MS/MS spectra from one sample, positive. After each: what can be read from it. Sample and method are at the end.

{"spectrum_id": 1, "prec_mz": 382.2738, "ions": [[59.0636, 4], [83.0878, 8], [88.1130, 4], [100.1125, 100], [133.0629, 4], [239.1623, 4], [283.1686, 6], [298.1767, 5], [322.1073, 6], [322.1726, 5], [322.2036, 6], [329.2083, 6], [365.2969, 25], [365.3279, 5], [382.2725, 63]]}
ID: By mass alone: 100.1125 C6H14N+. Candidate ion formulas, none certain: C25H36NO2+ (37% of fragment height). It comes off at 117 s.

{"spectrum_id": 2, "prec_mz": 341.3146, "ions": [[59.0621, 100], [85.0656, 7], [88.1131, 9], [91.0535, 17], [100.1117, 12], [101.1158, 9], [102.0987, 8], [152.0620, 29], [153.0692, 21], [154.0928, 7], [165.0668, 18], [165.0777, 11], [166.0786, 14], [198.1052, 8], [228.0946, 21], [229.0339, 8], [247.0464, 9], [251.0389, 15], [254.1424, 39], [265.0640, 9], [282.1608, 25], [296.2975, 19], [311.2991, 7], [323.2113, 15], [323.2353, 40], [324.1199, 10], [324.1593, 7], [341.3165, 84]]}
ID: By mass alone: 100.1117 C6H14N+, 91.0535 C7H7+, 88.1131 C5H14N+, 85.0656 C5H9O+. Possible markers: 91.0535 (benzyl or tropylium). It comes off at 182 s.

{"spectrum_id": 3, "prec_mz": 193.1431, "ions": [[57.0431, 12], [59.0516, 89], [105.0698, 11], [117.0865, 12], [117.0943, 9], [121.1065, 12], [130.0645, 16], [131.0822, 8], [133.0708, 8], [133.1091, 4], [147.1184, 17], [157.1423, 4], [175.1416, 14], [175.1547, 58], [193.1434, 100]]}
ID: Tentative composition C9H21O4+. This ion alone may not settle the call. It comes off at 28 s.

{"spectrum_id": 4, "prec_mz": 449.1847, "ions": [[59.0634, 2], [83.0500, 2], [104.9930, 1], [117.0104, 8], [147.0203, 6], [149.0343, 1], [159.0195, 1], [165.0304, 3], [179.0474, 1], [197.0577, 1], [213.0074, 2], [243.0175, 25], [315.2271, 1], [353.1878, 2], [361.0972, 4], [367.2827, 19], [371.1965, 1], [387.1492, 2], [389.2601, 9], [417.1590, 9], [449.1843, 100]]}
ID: Losses from the precursor: CH4O to 417.1590. By mass alone: 83.0500 C5H7O+. It comes off at 186 s.

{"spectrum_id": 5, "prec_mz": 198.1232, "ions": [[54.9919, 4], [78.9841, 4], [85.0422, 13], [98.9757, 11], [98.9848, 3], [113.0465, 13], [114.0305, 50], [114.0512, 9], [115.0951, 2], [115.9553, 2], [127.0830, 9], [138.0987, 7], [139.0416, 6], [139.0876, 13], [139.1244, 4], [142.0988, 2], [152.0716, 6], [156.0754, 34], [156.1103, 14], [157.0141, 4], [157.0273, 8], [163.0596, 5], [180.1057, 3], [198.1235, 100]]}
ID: Tentative composition C9H16N3O2+. This spectrum alone may not be enough to confirm it. It comes off at 8 s.

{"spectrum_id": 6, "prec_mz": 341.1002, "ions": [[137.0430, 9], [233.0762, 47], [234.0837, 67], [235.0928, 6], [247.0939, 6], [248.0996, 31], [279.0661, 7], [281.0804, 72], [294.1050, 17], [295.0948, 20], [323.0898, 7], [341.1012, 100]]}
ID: [M+H]+ of C20H17FO2S; best candidate, uncertain: sulindac sulfide, CSc1ccc(C=C2C(C)=C(CC(=O)O)c3cc(F)ccc32)cc1. Confidence 0.56. It comes off at 31 s.
Peak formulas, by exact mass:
- 341.1012 = C20H18FO2S+ (precursor)
- 323.0898 = C20H16FOS+ loss of H2O
- 295.0948 = C19H16FS+ loss of CH2O2
- 294.1050 = C19H15FO2+•
- 281.0804 = C18H14FS+ loss of C2H4O2
- 248.0996 = C18H13F+•
- 235.0928 = C17H12F+
- 234.0837 = C17H11F+•
- 233.0762 = C17H10F+
Ranked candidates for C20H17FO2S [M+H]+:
- sulindac sulfide, CSc1ccc(C=C2C(C)=C(CC(=O)O)c3cc(F)ccc32)cc1 (0.56)
- other (0.44)

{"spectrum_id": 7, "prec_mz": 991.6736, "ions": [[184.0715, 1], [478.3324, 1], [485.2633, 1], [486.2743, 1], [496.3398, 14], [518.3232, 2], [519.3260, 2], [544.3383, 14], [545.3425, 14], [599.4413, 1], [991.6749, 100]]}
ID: The ion is C48H101N2O14P2+. This ion alone may not settle the call. It comes off at 101 s.

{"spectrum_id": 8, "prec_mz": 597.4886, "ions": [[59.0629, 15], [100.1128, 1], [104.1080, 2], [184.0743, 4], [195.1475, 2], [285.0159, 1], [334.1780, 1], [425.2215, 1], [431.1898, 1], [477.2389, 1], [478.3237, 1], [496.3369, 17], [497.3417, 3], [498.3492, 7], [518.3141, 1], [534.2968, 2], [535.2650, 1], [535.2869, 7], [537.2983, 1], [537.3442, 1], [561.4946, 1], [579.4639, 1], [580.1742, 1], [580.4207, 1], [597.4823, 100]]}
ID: By mass alone: 104.1080 C5H14NO+, 100.1128 C6H14N+. It comes off at 90 s.

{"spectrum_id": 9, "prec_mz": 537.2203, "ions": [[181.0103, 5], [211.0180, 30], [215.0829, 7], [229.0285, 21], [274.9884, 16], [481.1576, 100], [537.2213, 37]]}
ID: Losses from the precursor: C4H8 to 481.1576. Candidate ion formulas, none certain: C22H38N2O11P+ (82% of fragment height). It comes off at 174 s.

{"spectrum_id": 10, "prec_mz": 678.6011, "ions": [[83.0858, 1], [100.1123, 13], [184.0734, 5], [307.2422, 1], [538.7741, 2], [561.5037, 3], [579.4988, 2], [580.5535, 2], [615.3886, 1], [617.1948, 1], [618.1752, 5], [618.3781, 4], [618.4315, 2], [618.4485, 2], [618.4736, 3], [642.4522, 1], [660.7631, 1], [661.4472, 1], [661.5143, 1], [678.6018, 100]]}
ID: By mass alone: 100.1123 C6H14N+, 83.0858 C6H11+. It comes off at 212 s.

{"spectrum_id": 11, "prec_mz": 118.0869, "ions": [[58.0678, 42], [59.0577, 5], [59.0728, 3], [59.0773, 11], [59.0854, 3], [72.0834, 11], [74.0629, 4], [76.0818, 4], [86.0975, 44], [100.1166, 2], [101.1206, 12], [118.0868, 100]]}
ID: The ion is C5H12NO2+. It comes off at 210 s.

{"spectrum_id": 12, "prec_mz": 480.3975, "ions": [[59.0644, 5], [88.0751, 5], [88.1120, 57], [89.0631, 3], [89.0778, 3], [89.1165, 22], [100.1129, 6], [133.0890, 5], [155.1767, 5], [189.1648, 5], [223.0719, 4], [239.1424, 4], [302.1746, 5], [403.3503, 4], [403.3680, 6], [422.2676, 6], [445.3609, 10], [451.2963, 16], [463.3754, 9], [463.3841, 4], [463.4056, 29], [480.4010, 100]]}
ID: Losses from the precursor: H2O + NH3 to 445.3609. By mass alone: 100.1129 C6H14N+, 88.1120 C5H14N+, 88.0751 C4H10NO+. It comes off at 208 s.

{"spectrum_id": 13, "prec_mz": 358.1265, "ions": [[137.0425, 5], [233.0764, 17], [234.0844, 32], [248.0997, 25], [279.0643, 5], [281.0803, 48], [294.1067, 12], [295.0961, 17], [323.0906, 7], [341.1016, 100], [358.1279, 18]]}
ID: Tentative composition C20H21FNO2S+. This ion alone may not settle the call. Confidence 0.69. It comes off at 31 s.
Peak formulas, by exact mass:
- 358.1279 = C20H21FNO2S+ (precursor)
- 341.1016 = C20H18FO2S+ loss of NH3
- 323.0906 = C20H16FOS+ loss of H2O + NH3
- 295.0961 = C19H16FS+ loss of CH5NO2
- 281.0803 = C18H14FS+ loss of C2H7NO2
- 279.0643 = C18H12FS+ loss of C2H9NO2
- 248.0997 = C18H13F+•
- 234.0844 = C17H11F+•
- 233.0764 = C17H10F+

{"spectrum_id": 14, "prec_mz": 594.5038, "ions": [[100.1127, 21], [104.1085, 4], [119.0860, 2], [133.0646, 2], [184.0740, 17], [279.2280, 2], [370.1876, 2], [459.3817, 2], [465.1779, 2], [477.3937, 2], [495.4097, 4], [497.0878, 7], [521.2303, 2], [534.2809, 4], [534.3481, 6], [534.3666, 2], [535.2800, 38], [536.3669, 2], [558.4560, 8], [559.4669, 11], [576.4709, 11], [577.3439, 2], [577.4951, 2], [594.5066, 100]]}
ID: Losses from the precursor: H2O + NH3 to 559.4669. By mass alone: 119.0860 C9H11+, 100.1127 C6H14N+. It comes off at 109 s.

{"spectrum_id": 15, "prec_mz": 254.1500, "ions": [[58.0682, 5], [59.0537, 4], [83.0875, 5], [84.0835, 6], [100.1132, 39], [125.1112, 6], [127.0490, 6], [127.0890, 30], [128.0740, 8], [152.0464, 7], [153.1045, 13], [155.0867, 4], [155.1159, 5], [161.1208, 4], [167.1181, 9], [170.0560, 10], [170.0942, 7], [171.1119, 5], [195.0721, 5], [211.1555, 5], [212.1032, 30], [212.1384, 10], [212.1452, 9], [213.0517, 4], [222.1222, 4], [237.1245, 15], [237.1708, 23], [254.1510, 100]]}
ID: Losses from the precursor: NH3 to 237.1245, C3H6 to 212.1032. By mass alone: 170.0560 C6H8N3O3+. It comes off at 223 s.

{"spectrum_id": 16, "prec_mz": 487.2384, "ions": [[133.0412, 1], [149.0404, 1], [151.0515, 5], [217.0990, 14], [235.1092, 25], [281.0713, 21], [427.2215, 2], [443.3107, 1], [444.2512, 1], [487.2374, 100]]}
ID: Candidate ion formulas, none certain: C28H36N2NaO2S+ (82% of fragment height). It comes off at 129 s.

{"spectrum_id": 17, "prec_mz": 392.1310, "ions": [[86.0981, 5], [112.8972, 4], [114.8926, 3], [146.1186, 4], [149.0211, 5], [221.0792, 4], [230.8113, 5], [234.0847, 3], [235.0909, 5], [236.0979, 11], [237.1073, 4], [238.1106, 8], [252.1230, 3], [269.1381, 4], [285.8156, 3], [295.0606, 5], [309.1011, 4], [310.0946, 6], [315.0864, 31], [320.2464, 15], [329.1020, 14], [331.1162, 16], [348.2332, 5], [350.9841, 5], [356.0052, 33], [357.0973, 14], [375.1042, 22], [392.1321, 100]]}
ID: Losses from the precursor: NH3 to 375.1042. By mass alone: 146.1186 C7H16NO2+. It comes off at 21 s.

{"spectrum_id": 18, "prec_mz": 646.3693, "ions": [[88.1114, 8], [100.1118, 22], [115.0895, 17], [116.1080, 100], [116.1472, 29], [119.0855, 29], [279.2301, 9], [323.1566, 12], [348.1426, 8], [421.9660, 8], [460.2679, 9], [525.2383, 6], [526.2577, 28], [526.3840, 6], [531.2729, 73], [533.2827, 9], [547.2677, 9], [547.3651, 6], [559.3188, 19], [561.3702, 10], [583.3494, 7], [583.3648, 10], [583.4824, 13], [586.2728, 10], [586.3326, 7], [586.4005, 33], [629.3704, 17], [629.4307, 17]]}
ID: By mass alone: 119.0855 C9H11+, 116.1080 C6H14NO+, 100.1118 C6H14N+, 88.1114 C5H14N+. It comes off at 165 s.

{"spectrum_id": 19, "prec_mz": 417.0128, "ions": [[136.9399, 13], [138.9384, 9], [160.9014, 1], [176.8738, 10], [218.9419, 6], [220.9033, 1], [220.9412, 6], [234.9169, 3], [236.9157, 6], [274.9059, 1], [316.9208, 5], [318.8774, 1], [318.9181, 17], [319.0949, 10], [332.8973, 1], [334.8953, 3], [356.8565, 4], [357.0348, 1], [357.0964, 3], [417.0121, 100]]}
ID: Likely inorganic or metal-containing ion. Confidence 0.65. It comes off at 26 s.

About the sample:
Organism or sample type: Homo sapiens
Clinical group: scleroderma with PAH
Treatment: peak exercise
Material: plasma
Method: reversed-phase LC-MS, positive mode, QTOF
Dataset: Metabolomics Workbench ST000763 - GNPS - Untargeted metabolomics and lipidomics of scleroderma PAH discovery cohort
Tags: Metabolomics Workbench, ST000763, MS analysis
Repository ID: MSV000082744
